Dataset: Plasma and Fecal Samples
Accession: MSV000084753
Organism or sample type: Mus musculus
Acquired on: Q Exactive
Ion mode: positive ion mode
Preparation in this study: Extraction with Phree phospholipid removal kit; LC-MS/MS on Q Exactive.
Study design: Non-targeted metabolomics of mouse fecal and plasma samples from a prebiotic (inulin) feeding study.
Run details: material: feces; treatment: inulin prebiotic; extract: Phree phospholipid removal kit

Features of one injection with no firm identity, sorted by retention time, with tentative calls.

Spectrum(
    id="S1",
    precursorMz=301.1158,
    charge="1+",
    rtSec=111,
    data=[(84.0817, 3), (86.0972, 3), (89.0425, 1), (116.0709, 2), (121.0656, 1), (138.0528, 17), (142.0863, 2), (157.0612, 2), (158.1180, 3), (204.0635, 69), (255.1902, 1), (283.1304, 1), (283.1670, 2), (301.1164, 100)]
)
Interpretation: Ion C14H18N2NaO4+, likely [M+Na]+ of C14H18N2O4; structure open. Likely class: Carboxylic acids and derivatives. Confidence 0.81.
Chance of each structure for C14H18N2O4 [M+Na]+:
prolyltyrosine, O=C(O)C(Cc1ccc(O)cc1)NC(=O)C1CCCN1 (0.33)
tyrosyl-proline, NC(Cc1ccc(O)cc1)C(=O)N1CCCC1C(=O)O (0.03)
not listed (0.64)
Peak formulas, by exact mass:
301.1164 C14H18N2NaO4+ (precursor)
204.0635 C9H11NNaO3+ (loss of C5H7NO)
158.1180 C8H16NO2+
138.0528 C5H9NNaO2+
86.0972 C5H12N+
84.0817 C5H10N+

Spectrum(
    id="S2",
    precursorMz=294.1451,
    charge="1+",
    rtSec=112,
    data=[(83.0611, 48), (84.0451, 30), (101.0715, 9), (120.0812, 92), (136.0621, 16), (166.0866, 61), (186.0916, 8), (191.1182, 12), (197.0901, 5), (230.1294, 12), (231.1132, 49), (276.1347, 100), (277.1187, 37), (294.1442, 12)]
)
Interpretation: Tentatively Gln-Phe, NC(=O)CCC(N)C(=O)NC(Cc1ccccc1)C(=O)O or a related isomer (C14H19N3O4, [M+H]+). Likely class: Carboxylic acids and derivatives. Confidence 0.68.
Chance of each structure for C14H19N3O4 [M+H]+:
Gln-Phe, NC(=O)CCC(N)C(=O)NC(Cc1ccccc1)C(=O)O (0.68)
not listed (0.32)
Peak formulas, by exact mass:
294.1442 C14H20N3O4+ (precursor)
277.1187 C14H17N2O4+ (loss of NH3)
276.1347 C14H18N3O3+ (loss of H2O)
231.1132 C13H15N2O2+ (loss of CH5NO2)
230.1294 C13H16N3O+ (loss of CH2O2 + H2O)
191.1182 C11H15N2O+
186.0916 C12H12NO+
166.0866 C9H12NO2+
120.0812 C8H10N+
101.0715 C4H9N2O+
84.0451 C4H6NO+
83.0611 C4H7N2+

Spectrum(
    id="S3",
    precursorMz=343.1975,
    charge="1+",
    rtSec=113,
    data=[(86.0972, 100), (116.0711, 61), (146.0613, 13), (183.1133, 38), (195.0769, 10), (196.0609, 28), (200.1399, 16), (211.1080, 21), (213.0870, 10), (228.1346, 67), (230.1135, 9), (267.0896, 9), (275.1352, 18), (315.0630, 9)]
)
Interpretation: Tentatively Leu-Asn-Pro, CC(C)CC(N)C(=O)NC(CC(N)=O)C(=O)N1CCCC1C(=O)O or a related isomer (C15H26N4O5, [M+H]+). Likely class: Polypeptides. Confidence 0.52.
Chance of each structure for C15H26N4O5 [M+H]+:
Leu-Asn-Pro, CC(C)CC(N)C(=O)NC(CC(N)=O)C(=O)N1CCCC1C(=O)O (0.52)
Ile-Asn-Pro, CCC(C)C(N)C(=O)NC(CC(N)=O)C(=O)N1CCCC1C(=O)O (0.08)
not listed (0.40)
Peak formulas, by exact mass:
275.1352 C10H19N4O5+ (loss of C5H8)
230.1135 C9H16N3O4+
228.1346 C10H18N3O3+
213.0870 C9H13N2O4+
211.1080 C10H15N2O3+
200.1399 C9H18N3O2+
196.0609 C9H10NO4+
195.0769 C9H11N2O3+
183.1133 C9H15N2O2+
146.0613 C9H8NO+
116.0711 C5H10NO2+
86.0972 C5H12N+

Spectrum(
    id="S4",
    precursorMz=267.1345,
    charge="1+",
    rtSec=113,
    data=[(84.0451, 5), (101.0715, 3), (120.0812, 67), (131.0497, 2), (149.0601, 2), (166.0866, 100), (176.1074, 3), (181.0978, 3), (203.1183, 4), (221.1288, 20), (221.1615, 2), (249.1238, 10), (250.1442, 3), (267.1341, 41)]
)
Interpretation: Likely H-Thr-Phe-OH, CC(O)C(N)C(=O)NC(Cc1ccccc1)C(=O)O or a close isomer (C13H18N2O4, [M+H]+). Likely class: Carboxylic acids and derivatives. Confidence 0.86.
Chance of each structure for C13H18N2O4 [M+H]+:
H-Thr-Phe-OH, CC(O)C(N)C(=O)NC(Cc1ccccc1)C(=O)O (0.86)
not listed (0.14)
Peak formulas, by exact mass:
267.1341 C13H19N2O4+ (precursor)
249.1238 C13H17N2O3+ (loss of H2O)
221.1288 C12H17N2O2+ (loss of CH2O2)
166.0866 C9H12NO2+
120.0812 C8H10N+
84.0451 C4H6NO+

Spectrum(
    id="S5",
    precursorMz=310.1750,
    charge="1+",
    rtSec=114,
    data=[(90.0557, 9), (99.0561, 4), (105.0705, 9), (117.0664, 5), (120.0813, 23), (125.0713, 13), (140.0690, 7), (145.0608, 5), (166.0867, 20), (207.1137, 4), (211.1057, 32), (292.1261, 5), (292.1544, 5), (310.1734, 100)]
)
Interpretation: Ion C13H25N3NaO4+, likely [M+Na]+ of C13H25N3O4; structure open. A better scan would help confirm this. Confidence 0.83.
Peak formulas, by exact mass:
310.1734 C13H25N3NaO4+ (precursor)
211.1057 C8H16N2NaO3+ (loss of C5H9NO)
207.1137 C11H15N2O2+
166.0867 C9H12NO2+
145.0608 C5H9N2O3+
140.0690 C5H11NNaO2+
125.0713 C6H9N2O+
120.0813 C8H10N+
117.0664 C4H9N2O2+
105.0705 C8H9+
99.0561 C4H7N2O+
90.0557 C3H8NO2+

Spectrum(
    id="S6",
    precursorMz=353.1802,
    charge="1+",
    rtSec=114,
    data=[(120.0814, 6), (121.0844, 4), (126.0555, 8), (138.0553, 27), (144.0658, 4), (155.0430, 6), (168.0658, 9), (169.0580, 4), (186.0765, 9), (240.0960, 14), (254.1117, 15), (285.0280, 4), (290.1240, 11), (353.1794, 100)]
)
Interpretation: By mass alone: 144.0658 C6H10NO3+, 126.0555 C6H8NO2+, 120.0814 C8H10N+. Possible markers: 120.0814 (phenylalanine immonium). Formula: undetermined. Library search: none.

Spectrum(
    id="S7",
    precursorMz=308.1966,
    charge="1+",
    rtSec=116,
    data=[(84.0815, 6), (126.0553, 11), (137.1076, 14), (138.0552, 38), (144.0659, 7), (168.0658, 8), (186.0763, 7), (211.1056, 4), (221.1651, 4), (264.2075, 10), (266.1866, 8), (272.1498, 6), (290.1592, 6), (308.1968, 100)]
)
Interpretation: Ion C16H26N3O3+, likely [M+H]+ of C16H25N3O3; structure open. Likely class: Carboxylic acids and derivatives. Confidence 0.78.
Chance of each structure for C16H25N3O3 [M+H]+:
CC(=O)NC(CCCCNCCCc1cccnc1)C(=O)O (in silico) (0.17)
not listed (0.83)
Peak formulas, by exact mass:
308.1968 C16H26N3O3+ (precursor)
266.1866 C14H24N3O2+ (loss of C2H2O)
264.2075 C15H26N3O+ (loss of CO2)
221.1651 C13H21N2O+ (loss of C3H5NO2)
168.0658 C8H10NO3+
144.0659 C6H10NO3+
138.0552 C7H8NO2+
137.1076 C8H13N2+
126.0553 C6H8NO2+
84.0815 C5H10N+

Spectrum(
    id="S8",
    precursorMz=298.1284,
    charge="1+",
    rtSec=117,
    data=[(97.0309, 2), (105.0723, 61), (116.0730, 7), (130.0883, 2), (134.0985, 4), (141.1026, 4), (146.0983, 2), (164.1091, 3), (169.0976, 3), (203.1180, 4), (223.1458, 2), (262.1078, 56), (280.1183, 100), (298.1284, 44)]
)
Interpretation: Ion C14H20NO6+, likely [M+H]+ of C14H19NO6; structure open. Likely class: Carboxylic acids and derivatives. A better scan would help confirm this. Confidence 0.87.
Chance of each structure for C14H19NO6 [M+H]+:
O=C(O)C(Cc1ccccc1)NCC1(O)OCC(O)C1O (0.19)
O=C(O)C(Cc1ccccc1)NCC(=O)C(O)C(O)CO (0.16)
not listed (0.65)
Peak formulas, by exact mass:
298.1284 C14H20NO6+ (precursor)
280.1183 C14H18NO5+ (loss of H2O)
262.1078 C14H16NO4+ (loss of 2 H2O)

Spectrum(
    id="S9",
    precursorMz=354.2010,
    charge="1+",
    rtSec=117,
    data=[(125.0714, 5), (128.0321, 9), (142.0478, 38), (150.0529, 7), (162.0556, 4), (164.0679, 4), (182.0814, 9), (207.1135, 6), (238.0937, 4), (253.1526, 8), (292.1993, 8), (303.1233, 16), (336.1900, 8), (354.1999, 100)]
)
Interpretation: Ion C15H29N3NaO5+, likely [M+Na]+ of C15H29N3O5; structure open. This ion alone may not settle the call. Confidence 0.88.
Peak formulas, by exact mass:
354.1999 C15H29N3NaO5+ (precursor)
336.1900 C15H27N3NaO4+ (loss of H2O)
292.1993 C14H27N3NaO2+ (loss of CH2O3)
253.1526 C11H22N2NaO3+
182.0814 C9H12NO3+
162.0556 C9H8NO2+
150.0529 C6H9NNaO2+
142.0478 C4H9NNaO3+
128.0321 C3H7NNaO3+
125.0714 C6H9N2O+

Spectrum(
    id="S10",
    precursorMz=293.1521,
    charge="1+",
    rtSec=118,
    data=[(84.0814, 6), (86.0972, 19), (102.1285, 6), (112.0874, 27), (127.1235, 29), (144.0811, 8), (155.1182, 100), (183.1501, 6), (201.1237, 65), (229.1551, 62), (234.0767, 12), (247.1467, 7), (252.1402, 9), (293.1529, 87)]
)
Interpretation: By mass alone: 144.0811 C10H10N+, 127.1235 C7H15N2+, 102.1285 C6H16N+, 86.0972 C5H12N+, 84.0814 C5H10N+. Possible markers: 86.0972 (leucine or isoleucine immonium). Formula candidates: C12H25N2O4S+ (score 0.08, explains 76%). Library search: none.

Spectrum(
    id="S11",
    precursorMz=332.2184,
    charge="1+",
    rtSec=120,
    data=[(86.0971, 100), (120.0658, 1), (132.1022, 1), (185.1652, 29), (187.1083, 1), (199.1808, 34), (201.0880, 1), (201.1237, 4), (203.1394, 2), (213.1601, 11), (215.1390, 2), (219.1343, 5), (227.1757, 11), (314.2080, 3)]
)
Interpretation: Ion C15H30N3O5+, likely [M+H]+ of C15H29N3O5; structure open. Likely class: Polypeptides. Confidence 0.98.
Chance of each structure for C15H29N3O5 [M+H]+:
Ile-Ile-Ser, CCC(C)C(N)C(=O)NC(C(=O)NC(CO)C(=O)O)C(C)CC (0.09)
Ile-Leu-Ser, CCC(C)C(N)C(=O)NC(CC(C)C)C(=O)NC(CO)C(=O)O (0.08)
Leu-Ile-Ser, CCC(C)C(NC(=O)C(N)CC(C)C)C(=O)NC(CO)C(=O)O (0.07)
Leu-Leu-Ser, CC(C)CC(N)C(=O)NC(CC(C)C)C(=O)NC(CO)C(=O)O (0.05)
not listed (0.71)
Peak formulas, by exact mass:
227.1757 C12H23N2O2+
219.1343 C9H19N2O4+
213.1601 C11H21N2O2+
199.1808 C11H23N2O+
185.1652 C10H21N2O+
86.0971 C5H12N+

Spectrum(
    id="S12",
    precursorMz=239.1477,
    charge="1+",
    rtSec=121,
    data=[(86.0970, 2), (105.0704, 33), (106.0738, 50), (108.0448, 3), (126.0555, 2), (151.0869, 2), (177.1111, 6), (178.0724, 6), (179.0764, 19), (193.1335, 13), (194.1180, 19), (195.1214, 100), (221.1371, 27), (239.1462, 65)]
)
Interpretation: Ion formula C13H20NO3+; adduct and structure open. What was isolated is the M+1 isotope of that ion.

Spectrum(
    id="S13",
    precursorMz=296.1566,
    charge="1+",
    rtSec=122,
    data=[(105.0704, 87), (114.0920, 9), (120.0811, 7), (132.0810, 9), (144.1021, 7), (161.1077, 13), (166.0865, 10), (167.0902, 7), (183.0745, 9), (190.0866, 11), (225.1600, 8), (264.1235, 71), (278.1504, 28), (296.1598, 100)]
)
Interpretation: Formula: undetermined. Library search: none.

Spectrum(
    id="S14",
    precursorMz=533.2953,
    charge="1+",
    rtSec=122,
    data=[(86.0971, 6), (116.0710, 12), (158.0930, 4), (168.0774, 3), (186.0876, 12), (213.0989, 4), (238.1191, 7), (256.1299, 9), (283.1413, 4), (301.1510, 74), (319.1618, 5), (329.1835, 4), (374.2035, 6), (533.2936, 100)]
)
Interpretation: By mass alone: 158.0930 C6H12N3O2+, 116.0710 C5H10NO2+, 86.0971 C5H12N+. Formula: undetermined. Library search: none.

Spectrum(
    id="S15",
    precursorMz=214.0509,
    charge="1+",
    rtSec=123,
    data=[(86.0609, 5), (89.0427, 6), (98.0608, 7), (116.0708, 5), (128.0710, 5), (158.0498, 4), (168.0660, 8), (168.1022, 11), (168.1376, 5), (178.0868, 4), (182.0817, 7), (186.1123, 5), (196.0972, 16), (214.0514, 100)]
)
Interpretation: Best ion formula, uncertain: C7H13NNaO3S+. A better scan would help confirm this.

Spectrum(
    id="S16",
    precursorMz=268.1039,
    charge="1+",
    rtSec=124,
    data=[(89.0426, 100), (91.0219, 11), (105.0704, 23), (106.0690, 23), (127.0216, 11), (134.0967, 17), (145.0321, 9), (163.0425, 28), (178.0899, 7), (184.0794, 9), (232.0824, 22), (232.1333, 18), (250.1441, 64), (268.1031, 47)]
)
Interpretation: Best ion formula, uncertain: C10H14N5O4+. The call may need more than this one scan. Some main peaks are unassigned, so the spectrum may be mixed.

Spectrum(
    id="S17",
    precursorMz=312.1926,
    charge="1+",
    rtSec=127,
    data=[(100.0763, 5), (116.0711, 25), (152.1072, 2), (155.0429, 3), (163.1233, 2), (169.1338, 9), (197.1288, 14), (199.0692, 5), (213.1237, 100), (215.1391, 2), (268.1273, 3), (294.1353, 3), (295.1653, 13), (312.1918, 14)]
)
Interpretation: Likely Val-pro-pro, CC(C)C(N)C(=O)N1CCCC1C(=O)N1CCCC1C(=O)O or a close isomer (C15H25N3O4, [M+H]+). Confidence 0.77.
Chance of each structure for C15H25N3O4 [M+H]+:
Val-pro-pro, CC(C)C(N)C(=O)N1CCCC1C(=O)N1CCCC1C(=O)O (0.33)
NCCCCC(=O)N1CCCC1C(=O)N1CCCC1C(=O)O (in silico) (0.04)
not listed (0.63)
Peak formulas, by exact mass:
312.1918 C15H26N3O4+ (precursor)
295.1653 C15H23N2O4+ (loss of NH3)
213.1237 C10H17N2O3+ (loss of C5H9NO)
197.1288 C10H17N2O2+
169.1338 C9H17N2O+
116.0711 C5H10NO2+
100.0763 C5H10NO+

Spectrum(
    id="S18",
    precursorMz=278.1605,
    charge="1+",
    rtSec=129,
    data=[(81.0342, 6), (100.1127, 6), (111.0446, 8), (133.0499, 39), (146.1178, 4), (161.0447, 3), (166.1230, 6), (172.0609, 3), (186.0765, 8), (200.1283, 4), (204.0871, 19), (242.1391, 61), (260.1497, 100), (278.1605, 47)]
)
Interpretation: Best ion formula, uncertain: C12H24NO6+. Confidence 0.83.
Peak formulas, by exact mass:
278.1605 C12H24NO6+ (precursor)
260.1497 C12H22NO5+ (loss of H2O)
242.1391 C12H20NO4+ (loss of 2 H2O)
204.0871 C8H14NO5+ (loss of C4H10O)
166.1230 C10H16NO+
133.0499 C5H9O4+
111.0446 C6H7O2+
100.1127 C6H14N+
81.0342 C5H5O+

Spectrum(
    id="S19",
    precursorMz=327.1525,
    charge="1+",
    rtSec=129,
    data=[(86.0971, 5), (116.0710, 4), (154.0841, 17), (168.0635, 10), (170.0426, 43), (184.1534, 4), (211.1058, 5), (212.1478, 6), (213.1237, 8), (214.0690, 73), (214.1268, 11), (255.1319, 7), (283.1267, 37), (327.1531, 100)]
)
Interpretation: Ion C13H24N2NaO6+, likely [M+Na]+ of C13H24N2O6; structure open. Confidence 0.73.
Peak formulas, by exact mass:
327.1531 C13H24N2NaO6+ (precursor)
283.1267 C11H20N2NaO5+ (loss of C2H4O)
255.1319 C10H20N2NaO4+ (loss of C3H4O2)
214.0690 C7H13NNaO5+
213.1237 C10H17N2O3+
211.1058 C8H16N2NaO3+
170.0426 C5H9NNaO4+
168.0635 C6H11NNaO3+
154.0841 C6H13NNaO2+
116.0710 C5H10NO2+
86.0971 C5H12N+

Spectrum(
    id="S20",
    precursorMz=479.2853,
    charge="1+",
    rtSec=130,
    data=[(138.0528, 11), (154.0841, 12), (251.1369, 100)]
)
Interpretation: Ion formula C22H40N4NaO6+; adduct and structure open. Likely class: Carboxylic acids and derivatives. Confidence 0.97.
Peak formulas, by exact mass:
154.0841 C6H13NNaO2+
138.0528 C5H9NNaO2+

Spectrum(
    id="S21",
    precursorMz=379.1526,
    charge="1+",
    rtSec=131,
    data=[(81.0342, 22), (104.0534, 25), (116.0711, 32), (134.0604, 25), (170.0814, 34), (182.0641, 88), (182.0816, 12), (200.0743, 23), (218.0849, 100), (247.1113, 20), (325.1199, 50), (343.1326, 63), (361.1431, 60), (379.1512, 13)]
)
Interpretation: Mass differences fit H2O to 361.1431, 2 H2O to 343.1326, C5H8O4 to 247.1113. By mass alone: 116.0711 C5H10NO2+, 81.0342 C5H5O+. Formula candidates: C15H27N2O7S+ (score 0.26, explains 100%). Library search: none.

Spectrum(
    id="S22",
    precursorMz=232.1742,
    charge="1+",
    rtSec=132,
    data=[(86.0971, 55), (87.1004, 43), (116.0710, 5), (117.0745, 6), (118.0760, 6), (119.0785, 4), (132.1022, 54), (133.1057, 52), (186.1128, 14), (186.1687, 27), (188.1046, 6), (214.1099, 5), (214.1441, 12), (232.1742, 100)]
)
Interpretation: Ion formula C11H23N2O3+; adduct and structure open. What was isolated is the M+1 isotope of that ion.

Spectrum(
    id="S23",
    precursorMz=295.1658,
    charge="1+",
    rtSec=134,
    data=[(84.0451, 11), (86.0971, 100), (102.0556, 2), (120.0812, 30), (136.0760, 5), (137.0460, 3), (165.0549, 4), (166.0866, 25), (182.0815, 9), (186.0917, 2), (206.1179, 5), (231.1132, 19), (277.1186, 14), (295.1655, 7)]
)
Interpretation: Tentatively H-Leu-Tyr-OH, CC(C)CC(N)C(=O)NC(Cc1ccc(O)cc1)C(=O)O or a related isomer (C15H22N2O4, [M+H]+). Likely class: Carboxylic acids and derivatives. Confidence 0.55.
Chance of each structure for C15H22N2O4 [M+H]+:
H-Leu-Tyr-OH, CC(C)CC(N)C(=O)NC(Cc1ccc(O)cc1)C(=O)O (0.55)
Ile-Tyr, CCC(C)C(N)C(=O)NC(Cc1ccc(O)cc1)C(=O)O (0.11)
not listed (0.34)
Peak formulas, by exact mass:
295.1655 C15H23N2O4+ (precursor)
231.1132 C13H15N2O2+ (loss of C2H8O2)
206.1179 C12H16NO2+ (loss of C3H7NO2)
182.0815 C9H12NO3+
166.0866 C9H12NO2+
165.0549 C9H9O3+
136.0760 C8H10NO+
120.0812 C8H10N+
86.0971 C5H12N+
84.0451 C4H6NO+

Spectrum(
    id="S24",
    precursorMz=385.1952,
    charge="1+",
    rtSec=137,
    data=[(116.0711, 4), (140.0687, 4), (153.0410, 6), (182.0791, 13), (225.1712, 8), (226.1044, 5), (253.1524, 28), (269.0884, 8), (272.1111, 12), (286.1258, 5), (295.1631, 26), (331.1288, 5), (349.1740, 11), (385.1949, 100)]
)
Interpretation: Best ion formula, uncertain: C16H30N2NaO7+. Confidence 0.54.
Peak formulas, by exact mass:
385.1949 C16H30N2NaO7+ (precursor)
295.1631 C13H24N2NaO4+ (loss of C3H6O3)
286.1258 C11H21NNaO6+ (loss of C5H9NO)
272.1111 C10H19NNaO6+
253.1524 C11H22N2NaO3+
182.0791 C7H13NNaO3+
140.0687 C5H11NNaO2+
116.0711 C5H10NO2+

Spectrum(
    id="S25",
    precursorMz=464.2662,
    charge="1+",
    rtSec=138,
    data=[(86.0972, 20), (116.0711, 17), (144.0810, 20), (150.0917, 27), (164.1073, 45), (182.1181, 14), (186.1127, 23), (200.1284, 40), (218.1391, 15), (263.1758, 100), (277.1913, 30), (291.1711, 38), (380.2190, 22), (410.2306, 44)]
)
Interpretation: By mass alone: 144.0810 C10H10N+, 116.0711 C5H10NO2+, 86.0972 C5H12N+. Possible markers: 86.0972 (leucine or isoleucine immonium). Formula: undetermined. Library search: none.

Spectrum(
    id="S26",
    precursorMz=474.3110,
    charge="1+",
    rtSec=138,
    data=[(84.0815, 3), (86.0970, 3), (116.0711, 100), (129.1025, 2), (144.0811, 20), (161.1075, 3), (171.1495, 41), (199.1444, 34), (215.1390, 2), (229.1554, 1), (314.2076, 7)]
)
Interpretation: By mass alone: 144.0811 C10H10N+, 116.0711 C5H10NO2+. Formula: undetermined. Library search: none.

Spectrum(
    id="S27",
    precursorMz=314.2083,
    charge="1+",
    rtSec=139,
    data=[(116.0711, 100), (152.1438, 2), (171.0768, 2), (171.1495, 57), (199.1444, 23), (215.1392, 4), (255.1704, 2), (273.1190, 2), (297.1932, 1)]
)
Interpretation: Tentatively Val-Val-Pro, CC(C)C(N)C(=O)NC(C(=O)N1CCCC1C(=O)O)C(C)C or a related isomer (C15H27N3O4, [M+H]+). Likely class: Carboxylic acids and derivatives. Confidence 0.68.
Chance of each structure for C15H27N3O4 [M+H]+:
Val-Val-Pro, CC(C)C(N)C(=O)NC(C(=O)N1CCCC1C(=O)O)C(C)C (0.68)
not listed (0.32)
Peak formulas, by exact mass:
199.1444 C10H19N2O2+
171.1495 C9H19N2O+
116.0711 C5H10NO2+

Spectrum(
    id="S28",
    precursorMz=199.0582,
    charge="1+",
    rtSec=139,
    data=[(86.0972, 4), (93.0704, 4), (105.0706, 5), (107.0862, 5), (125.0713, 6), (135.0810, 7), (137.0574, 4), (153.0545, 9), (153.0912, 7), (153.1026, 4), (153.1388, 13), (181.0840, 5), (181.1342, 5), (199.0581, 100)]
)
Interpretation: By mass alone: 125.0713 C6H9N2O+. Formula: undetermined. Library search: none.

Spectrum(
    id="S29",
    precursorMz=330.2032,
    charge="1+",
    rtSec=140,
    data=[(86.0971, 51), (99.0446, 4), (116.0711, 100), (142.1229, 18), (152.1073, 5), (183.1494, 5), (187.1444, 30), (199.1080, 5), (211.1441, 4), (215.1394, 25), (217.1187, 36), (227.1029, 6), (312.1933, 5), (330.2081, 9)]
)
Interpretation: Tentatively Ile-Thr-Pro, CCC(C)C(N)C(=O)NC(C(=O)N1CCCC1C(=O)O)C(C)O or a related isomer (C15H27N3O5, [M+H]+). Likely class: Carboxylic acids and derivatives. Confidence 0.53.
Chance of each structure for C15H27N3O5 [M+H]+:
Ile-Thr-Pro, CCC(C)C(N)C(=O)NC(C(=O)N1CCCC1C(=O)O)C(C)O (0.25)
Leu-Thr-Pro, CC(C)CC(N)C(=O)NC(C(=O)N1CCCC1C(=O)O)C(C)O (0.13)
not listed (0.62)
Peak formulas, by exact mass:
312.1933 C15H26N3O4+ (loss of H2O)
227.1029 C10H15N2O4+
217.1187 C9H17N2O4+
215.1394 C10H19N2O3+
199.1080 C9H15N2O3+
187.1444 C9H19N2O2+
183.1494 C10H19N2O+
152.1073 C9H14NO+
142.1229 C8H16NO+
116.0711 C5H10NO2+
99.0446 C5H7O2+
86.0971 C5H12N+
